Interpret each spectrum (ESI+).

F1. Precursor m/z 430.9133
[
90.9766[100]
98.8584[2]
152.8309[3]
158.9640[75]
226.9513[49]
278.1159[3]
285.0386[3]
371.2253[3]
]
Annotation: Probably not a sample metabolite as such: salt cluster ion, C6H6O12Na7+. Estimated probability 0.84. tR 471 s.

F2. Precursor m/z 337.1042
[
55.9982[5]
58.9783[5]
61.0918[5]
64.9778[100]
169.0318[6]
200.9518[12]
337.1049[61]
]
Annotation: Best ion formula, uncertain: C18H18NaO5+. A better scan would help confirm this. Much of the strong signal is not assigned to this ion. tR 425 s.

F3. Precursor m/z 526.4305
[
57.0703[21] C4H9+
71.0858[17] C5H11+
83.0857[6] C6H11+
85.1012[11] C6H13+
87.0194[4]
89.0596[100]
107.0703[5] C4H11O3+
117.0908[4]
121.0779[3]
133.0861[50]
141.9327[4]
175.2077[4]
177.1117[16]
201.8203[4]
227.2005[8] C14H27O2+
327.2005[10] C14H31O8+ (C13H29N lost)
351.0018[5]
]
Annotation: Tentatively CCCCCCCCCCCCCOCCOCCOCCOCCOCCOCCOCCO or a related isomer (C27H56O8, [M+NH4]+). Likely class: Organooxygen compounds. Estimated probability 0.69. tR 451 s.
Possible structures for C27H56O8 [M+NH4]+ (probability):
  CCCCCCCCCCCCCOCCOCCOCCOCCOCCOCCOCCO (0.69)
  CC(C)CCCCCCCCCCOCCOCCOCCOCCOCCOCCOCCO (0.04)
  other (0.27)

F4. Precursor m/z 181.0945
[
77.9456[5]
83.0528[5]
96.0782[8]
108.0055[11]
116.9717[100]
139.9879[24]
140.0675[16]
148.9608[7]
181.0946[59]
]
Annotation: Best ion formula, uncertain: C7H14N2NaO2+. Much of the strong signal is not assigned to this ion. tR 465 s.

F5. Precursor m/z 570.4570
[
57.0703[40] C4H9+
69.0701[4]
71.0858[48] C5H11+
73.0650[6] C4H9O+
85.1012[30] C6H13+
87.0441[4] C4H7O2+
89.0597[100] C4H9O2+
99.1169[3]
107.0695[2]
111.1168[4] C8H15+
113.1324[4]
117.0911[4] C6H13O2+
127.1485[2]
133.0858[62] C6H13O3+
163.1201[2]
177.1121[15] C8H17O4+
227.2003[21] C14H27O2+
239.1479[2]
271.2635[3]
315.2885[3]
371.2280[5] C16H35O9+ (C13H29N lost)
553.4308[3]
]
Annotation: Tentatively CCCCCCCCCCCCCOCCOCCOCCOCCOCCOCCOCCOCCO or a related isomer (C29H60O9, [M+NH4]+). Likely class: Organooxygen compounds. Estimated probability 0.52. tR 426 s.
Possible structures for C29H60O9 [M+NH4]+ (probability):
  CCCCCCCCCCCCCOCCOCCOCCOCCOCCOCCOCCOCCO (0.41)
  CC(C)CCCCCCCCCCOCCOCCOCCOCCOCCOCCOCCOCCO (0.10)
  other (0.49)

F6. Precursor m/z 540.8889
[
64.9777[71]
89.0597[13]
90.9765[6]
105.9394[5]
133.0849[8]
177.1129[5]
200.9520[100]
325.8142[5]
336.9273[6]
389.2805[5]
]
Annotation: Reads as inorganic or metal-containing ion. Estimated probability 0.80. tR 467 s.

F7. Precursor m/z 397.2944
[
53.0830[3]
55.9349[3]
56.9653[3]
57.0703[25] C4H9+
71.0857[50] C5H11+
85.1012[34] C6H13+
87.0438[4]
89.0596[84]
93.0698[9] C7H9+
95.0489[5] C6H7O+
121.0646[100] C8H9O+
133.0856[33]
147.0800[5] C10H11O+
165.0908[52] C10H13O2+
176.9359[3]
183.1018[4]
209.1162[10] C12H17O3+ (C11H24O2 lost)
247.2071[5]
256.0785[4]
271.1538[39] C14H23O5+ (C9H18 lost)
291.2315[5] C19H31O2+ (C4H10O3 lost)
397.2923[11] precursor
]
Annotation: Tentatively nonoxynol 4, CCCCCCCCCc1ccc(OCCOCCOCCOCCO)cc1 or a related isomer (C23H40O5, [M+H]+). Estimated probability 0.51. tR 418 s.
Possible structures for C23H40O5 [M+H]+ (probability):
  CCCCCCC(C)(C)c1ccc(OCCOCCOCCOCCO)cc1 (0.17)
  nonoxynol 4, CCCCCCCCCc1ccc(OCCOCCOCCOCCO)cc1 (0.15)
  other (0.68)

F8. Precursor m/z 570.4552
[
57.0703[23] C4H9+
69.0701[4]
71.0857[18] C5H11+
85.1012[17] C6H13+
87.0441[5] C4H7O2+
89.0597[100] C4H9O2+
133.0858[59] C6H13O3+
139.0752[6] C8H11O2+
177.1120[15] C8H17O4+
227.1994[11] C14H27O2+
278.2015[5]
339.7927[4]
371.2273[6] C16H35O9+ (C13H29N lost)
463.5678[5]
]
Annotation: Tentatively CCCCCCCCCCCCCOCCOCCOCCOCCOCCOCCOCCOCCO or a related isomer (C29H60O9, [M+NH4]+). Estimated probability 0.54. tR 449 s.
Possible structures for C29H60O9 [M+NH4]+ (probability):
  CCCCCCCCCCCCCOCCOCCOCCOCCOCCOCCOCCOCCO (0.54)
  CC(C)CCCCCCCCCCOCCOCCOCCOCCOCCOCCOCCOCCO (0.05)
  CCCCCCCCCCCC(C)OCCOCCOCCOCCOCCOCCOCCOCCO (0.04)
  other (0.37)

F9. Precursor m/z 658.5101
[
57.0703[41] C4H9+
69.0701[3]
71.0858[39] C5H11+
72.9217[3]
73.0650[4]
85.1012[27] C6H13+
87.0441[5] C4H7O2+
89.0597[100] C4H9O2+
101.9038[4]
117.0909[7] C6H13O2+
133.0858[57] C6H13O3+
177.1113[18] C8H17O4+
224.2148[4]
227.2000[16] C14H27O2+
]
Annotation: Tentatively C13-Alcohol-10-ethoxylate, CCCCCCCCCCCCCOCCOCCOCCOCCOCCOCCOCCOCCOCCOCCO or a related isomer (C33H68O11, [M+NH4]+). Likely class: Organooxygen compounds. Estimated probability 0.52. tR 424 s.
Possible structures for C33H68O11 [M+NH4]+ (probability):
  C13-Alcohol-10-ethoxylate, CCCCCCCCCCCCCOCCOCCOCCOCCOCCOCCOCCOCCOCCOCCO (0.38)
  CC(C)CCCCCCCCCCOCCOCCOCCOCCOCCOCCOCCOCCOCCOCCO (0.04)
  other (0.58)

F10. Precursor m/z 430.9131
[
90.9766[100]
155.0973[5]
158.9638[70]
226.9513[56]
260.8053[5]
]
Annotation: Probably not a sample metabolite as such: salt cluster ion, C6H6O12Na7+. Estimated probability 0.84. tR 423 s.

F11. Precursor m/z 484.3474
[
57.0703[10] C4H9+
67.0545[3]
69.0701[3]
71.0857[7] C5H11+
73.0286[2]
80.0547[2]
81.0701[3]
83.0853[3]
85.1012[4] C6H13+
87.0441[5] C4H7O2+
89.0596[48] C4H9O2+
90.0633[2]
95.0854[5] C7H11+
109.1009[2]
133.0857[28] C6H13O3+
134.0890[3]
177.1120[10] C8H17O4+
255.2315[100] C16H31O2+
256.2350[6]
]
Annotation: Best ion formula, uncertain: C23H50NO9+. The call may need more than this one scan. Estimated probability 0.58. tR 438 s.

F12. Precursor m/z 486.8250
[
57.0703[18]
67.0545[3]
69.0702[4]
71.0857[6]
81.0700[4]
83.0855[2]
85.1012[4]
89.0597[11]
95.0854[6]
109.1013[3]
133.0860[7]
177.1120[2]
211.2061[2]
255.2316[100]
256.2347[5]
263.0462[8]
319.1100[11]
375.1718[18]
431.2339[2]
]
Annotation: Fragments with one fitting formula: 133.0860 C6H13O3+, 95.0854 C7H11+, 89.0597 C4H9O2+, 71.0857 C5H11+, 57.0703 C4H9+. tR 438 s.

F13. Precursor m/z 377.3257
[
57.0703[62] C4H9+
71.0857[54] C5H11+
83.0858[5] C6H11+
85.1012[33] C6H13+
89.0597[100]
99.0976[2]
99.1167[6] C7H15+
107.0700[6] C4H11O3+
133.0859[42]
151.0964[8] C6H15O4+
177.1118[6]
195.1223[32] C8H19O5+ (C13H26 lost)
377.3226[4] precursor
]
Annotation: Tentatively 2-[2-[2-(2-tridecoxyethoxy)ethoxy]ethoxy]ethanol, CCCCCCCCCCCCCOCCOCCOCCOCCO or a related isomer (C21H44O5, [M+H]+). Likely class: Organooxygen compounds. Estimated probability 0.58. tR 433 s.
Possible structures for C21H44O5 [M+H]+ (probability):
  2-[2-[2-(2-tridecoxyethoxy)ethoxy]ethoxy]ethanol, CCCCCCCCCCCCCOCCOCCOCCOCCO (0.58)
  other (0.42)

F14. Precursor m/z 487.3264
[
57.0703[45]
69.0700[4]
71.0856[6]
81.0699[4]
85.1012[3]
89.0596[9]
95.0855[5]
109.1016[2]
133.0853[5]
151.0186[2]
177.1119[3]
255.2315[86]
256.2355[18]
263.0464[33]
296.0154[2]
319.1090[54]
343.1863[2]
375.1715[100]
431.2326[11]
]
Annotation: Fragments with one fitting formula: 89.0596 C4H9O2+, 71.0856 C5H11+, 57.0703 C4H9+. tR 438 s.

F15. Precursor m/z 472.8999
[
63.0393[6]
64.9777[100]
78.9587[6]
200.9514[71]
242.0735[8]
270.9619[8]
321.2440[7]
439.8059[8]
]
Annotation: Reads as inorganic or metal-containing ion. Estimated probability 0.65. tR 451 s.

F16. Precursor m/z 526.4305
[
57.0703[35] C4H9+
69.0702[4]
71.0858[37] C5H11+
85.1012[31] C6H13+
87.0442[4]
89.0597[100]
97.1013[2]
99.1167[4] C7H15+
107.0701[4]
111.1166[2]
113.1325[3]
133.0858[66]
177.1116[16]
221.1393[2]
227.2001[16] C14H27O2+
283.1762[3]
288.8888[2]
327.2003[13] C14H31O8+ (C13H29N lost)
478.3913[2]
509.4055[5] C27H57O8+ (NH3 lost)
]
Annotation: Tentatively CCCCCCCCCCCCCOCCOCCOCCOCCOCCOCCOCCO or a related isomer (C27H56O8, [M+NH4]+). Likely class: Organooxygen compounds. Estimated probability 0.69. tR 427 s.
Possible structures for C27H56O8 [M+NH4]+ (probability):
  CCCCCCCCCCCCCOCCOCCOCCOCCOCCOCCOCCO (0.69)
  CC(C)CCCCCCCCCCOCCOCCOCCOCCOCCOCCOCCO (0.04)
  other (0.27)

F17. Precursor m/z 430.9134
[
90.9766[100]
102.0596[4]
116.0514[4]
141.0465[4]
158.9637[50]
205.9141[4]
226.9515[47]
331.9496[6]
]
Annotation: Probably not a sample metabolite as such: salt cluster ion, C6H6O12Na7+. Estimated probability 0.84. tR 448 s.

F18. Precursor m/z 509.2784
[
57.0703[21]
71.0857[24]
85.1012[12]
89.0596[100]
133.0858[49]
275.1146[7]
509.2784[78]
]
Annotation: Best ion formula, uncertain: C29H43NaO4P+. This ion alone may not settle the call. tR 441 s.

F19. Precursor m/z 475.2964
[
57.0704[18] C4H9+
251.0466[68] C12H12O4P+
307.1094[69] C16H20O4P+ (C12H24 lost)
363.1718[100] C20H28O4P+ (C8H16 lost)
419.2350[9] C24H36O4P+ (C4H8 lost)
431.1648[2]
]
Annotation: [M+H]+ of C28H43O4P; best candidate, uncertain: bis(2,4-ditert-butylphenyl) hydrogen phosphate, CC(C)(C)c1ccc(OP(=O)(O)Oc2ccc(C(C)(C)C)cc2C(C)(C)C)c(C(C)(C)C)c1. Estimated probability 0.59. tR 455 s.
Possible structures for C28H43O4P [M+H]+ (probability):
  bis(2,4-ditert-butylphenyl) hydrogen phosphate, CC(C)(C)c1ccc(OP(=O)(O)Oc2ccc(C(C)(C)C)cc2C(C)(C)C)c(C(C)(C)C)c1 (0.59)
  other (0.41)

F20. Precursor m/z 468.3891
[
57.0703[23] C4H9+
69.0701[2]
71.0858[24] C5H11+
73.0649[7] C4H9O+
83.0857[2]
85.1012[19] C6H13+
87.0441[3]
89.0597[100]
97.1010[3]
99.1167[2]
107.0702[2]
113.1318[2]
133.0858[51]
177.1122[11]
257.2475[5] C16H33O2+
268.3040[2]
283.1765[9]
301.2724[2]
451.3613[9] C24H51O7+ (NH3 lost)
]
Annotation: Tentatively Hexaethylene glycol monododecyl ether, CCCCCCCCCCCCOCCOCCOCCOCCOCCOCCO or a related isomer (C24H50O7, [M+NH4]+). Likely class: Organooxygen compounds. Estimated probability 0.57. tR 428 s.
Possible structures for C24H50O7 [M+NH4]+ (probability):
  Hexaethylene glycol monododecyl ether, CCCCCCCCCCCCOCCOCCOCCOCCOCCOCCO (0.57)
  other (0.43)

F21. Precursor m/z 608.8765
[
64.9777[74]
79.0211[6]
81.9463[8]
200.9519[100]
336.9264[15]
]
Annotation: Reads as inorganic or metal-containing ion. Estimated probability 0.80. tR 463 s.

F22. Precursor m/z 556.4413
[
57.0703[24] C4H9+
66.0670[7]
71.0859[25] C5H11+
71.9809[7]
85.1013[14] C6H13+
89.0597[100] C4H9O2+
133.0858[36] C6H13O3+
137.0334[7]
280.3211[7]
521.4610[7]
]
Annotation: [M+NH4]+ of C28H58O9; probably Octaethylene glycol monododecyl ether, CCCCCCCCCCCCOCCOCCOCCOCCOCCOCCOCCOCCO or a near isomer. Likely class: Organooxygen compounds. Estimated probability 0.72. tR 427 s.
Possible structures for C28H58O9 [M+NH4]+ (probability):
  Octaethylene glycol monododecyl ether, CCCCCCCCCCCCOCCOCCOCCOCCOCCOCCOCCOCCO (0.72)
  other (0.28)

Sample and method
Source given for the study: environmental samples
Instrument: Q Exactive
Preparation in this study: Extraction in 7:3 MeOH:water (bulk) or 9:1 ethanol:water (swabs), Oasis HLB SPE, Vanquish UHPLC Kinetex C18, Q Exactive positive-mode DDA.
Method: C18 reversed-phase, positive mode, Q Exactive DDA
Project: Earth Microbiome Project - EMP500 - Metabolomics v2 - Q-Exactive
